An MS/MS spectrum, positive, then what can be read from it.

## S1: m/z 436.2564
• 147.0624,298
• 151.9606,357
• 171.0639,310 "C8H11O4+"
• 199.1309,333 "C11H19O3+"
• 201.1127,559 "C10H17O4+"
• 210.1161,298
• 213.1156,667
• 227.1247,559 "C12H19O4+"
• 231.1197,298 "C11H19O5+"
• 245.1373,738 "C12H21O5+ loss of C8H17NO4"
• 295.1234,357
• 309.1320,298
• 329.1605,452
• 341.6532,298
• 381.2003,298
• 383.2111,310
• 384.2145,310
• 401.2150,1000 "C20H33O8+ loss of H2O + NH3"
• 402.2129,559 "C19H32NO8+ loss of CH6O"
• 406.2876,321
• 433.2149,655
• 434.2522,559
Call: Composition C20H38NO9+; not identified further. This scan alone may not settle the call. Confidence 0.94. Elutes at 4.0 min.

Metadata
Source: Homo sapiens
Instrument: maXis
Study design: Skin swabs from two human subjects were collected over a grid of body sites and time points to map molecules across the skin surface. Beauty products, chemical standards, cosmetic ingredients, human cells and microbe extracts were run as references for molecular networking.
Material: skin swab
Dataset: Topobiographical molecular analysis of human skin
